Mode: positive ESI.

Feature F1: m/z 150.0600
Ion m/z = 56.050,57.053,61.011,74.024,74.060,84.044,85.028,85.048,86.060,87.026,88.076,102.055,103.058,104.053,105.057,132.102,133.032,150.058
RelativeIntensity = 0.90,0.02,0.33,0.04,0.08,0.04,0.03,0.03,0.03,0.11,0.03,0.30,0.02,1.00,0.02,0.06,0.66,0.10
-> Assigned ions: 133.032 C5H9O2S+, 104.053 C4H10NS+, 56.050 C3H6N+. Ion C5H12NO2S+, likely [M+H]+ of C5H11NO2S; structure open. Observed at 0.3 min.
Structure candidates for C5H11NO2S [M+H]+, most likely first: Methionine, CSCCC(N)C(=O)O: 0.12; other: 0.88

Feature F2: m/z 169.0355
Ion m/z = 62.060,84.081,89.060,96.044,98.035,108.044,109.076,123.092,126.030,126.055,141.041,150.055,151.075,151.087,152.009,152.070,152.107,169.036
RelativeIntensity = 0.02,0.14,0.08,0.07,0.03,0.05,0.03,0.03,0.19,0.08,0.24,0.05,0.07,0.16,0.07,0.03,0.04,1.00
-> Fragment formulas: 141.041 C4H5N4O2+, 126.030 C4H4N3O2+, 98.035 C3H4N3O+. [M+H]+ of C5H4N4O3; best candidate, uncertain: Uric acid, O=c1[nH]c(=O)c2[nH]c(O)nc2[nH]1. Observed at 0.4 min.

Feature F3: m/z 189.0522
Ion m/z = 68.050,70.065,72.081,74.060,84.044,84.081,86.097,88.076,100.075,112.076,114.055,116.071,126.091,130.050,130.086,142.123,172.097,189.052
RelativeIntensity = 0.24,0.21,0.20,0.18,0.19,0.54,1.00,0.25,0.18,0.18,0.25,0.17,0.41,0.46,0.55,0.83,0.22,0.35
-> Fragments with one fitting formula: 130.050 C5H8NO3+, 114.055 C5H8NO2+, 84.081 C5H10N+. Often a marker: 84.081 (lysine or pipecolate immonium); isomers are possible. Observed at 0.4 min.

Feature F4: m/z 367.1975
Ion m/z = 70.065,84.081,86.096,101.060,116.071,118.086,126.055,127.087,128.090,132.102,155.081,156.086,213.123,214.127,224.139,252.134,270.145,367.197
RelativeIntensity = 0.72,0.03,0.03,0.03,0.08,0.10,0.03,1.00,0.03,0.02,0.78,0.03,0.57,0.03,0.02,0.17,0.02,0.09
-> Peaks explained: 252.134 C12H18N3O3+, 213.123 C10H17N2O3+, 155.081 C7H11N2O2+, 127.087 C6H11N2O+, 118.086 C5H12NO2+, 70.065 C4H8N+. Tentatively NCC(=O)N1CCCC1C(=O)N1CCCC1C(=O)N1CCCC1C(=O)O or a related isomer (C17H26N4O5, [M+H]+). Observed at 0.4 min.
Structure candidates for C17H26N4O5 [M+H]+, most likely first: NCC(=O)N1CCCC1C(=O)N1CCCC1C(=O)N1CCCC1C(=O)O: 0.65; other: 0.35

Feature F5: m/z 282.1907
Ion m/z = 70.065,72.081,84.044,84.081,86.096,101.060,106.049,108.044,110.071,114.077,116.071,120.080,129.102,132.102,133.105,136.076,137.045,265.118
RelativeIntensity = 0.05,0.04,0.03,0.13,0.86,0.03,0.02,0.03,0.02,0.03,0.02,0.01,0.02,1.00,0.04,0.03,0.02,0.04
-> Ion C12H28NO6+, likely [M+H]+ of C12H27NO6; structure open. A better scan would help confirm this. Observed at 0.4 min.
Structure candidates for C12H27NO6 [M+H]+, most likely first: OCCOCCOCCOCCN(CCO)CCO: 0.13; OCCOCCNCCOCCOCCOCCO: 0.05; other: 0.82

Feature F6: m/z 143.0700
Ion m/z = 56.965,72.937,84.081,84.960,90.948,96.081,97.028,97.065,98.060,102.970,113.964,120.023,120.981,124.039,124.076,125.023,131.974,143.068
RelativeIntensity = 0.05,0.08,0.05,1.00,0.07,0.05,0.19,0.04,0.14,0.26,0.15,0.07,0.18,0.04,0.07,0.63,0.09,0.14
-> Tentative composition C7H11O3+. Another ion of the same compound would help confirm this. Much of the strong signal is not assigned to this ion. Observed at 0.4 min.

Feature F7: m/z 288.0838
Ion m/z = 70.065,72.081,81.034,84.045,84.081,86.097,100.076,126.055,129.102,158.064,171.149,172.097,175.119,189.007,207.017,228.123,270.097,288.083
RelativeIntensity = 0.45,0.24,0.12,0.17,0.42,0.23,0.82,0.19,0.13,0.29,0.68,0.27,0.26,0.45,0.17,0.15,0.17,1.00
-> Tentative composition C13H15NNaO5+. This spectrum alone may not be enough to confirm it. Observed at 0.4 min.
Structure candidates for C13H15NO5 [M+Na]+, most likely first: N-succinyl-phenylalanine, O=C(O)CCC(=O)NC(Cc1ccccc1)C(=O)O: 0.49; other: 0.51

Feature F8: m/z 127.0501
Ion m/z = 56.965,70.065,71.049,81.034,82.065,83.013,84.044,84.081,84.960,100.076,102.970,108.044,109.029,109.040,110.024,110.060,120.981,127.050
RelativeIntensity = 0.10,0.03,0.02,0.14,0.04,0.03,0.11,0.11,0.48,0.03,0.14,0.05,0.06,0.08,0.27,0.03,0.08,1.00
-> Peaks explained: 110.024 C5H4NO2+, 109.040 C5H5N2O+, 84.044 C4H6NO+, 83.013 C4H3O2+. Composition C5H7N2O2+; not identified further. Observed at 0.5 min.

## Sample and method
Source: Homo sapiens
Acquired on: Q Exactive
Material: saliva
Time: 12:00 h
Extract: 80% methanol
Data set: SEED - Saliva Dataset
Keywords: saliva, human, SEED
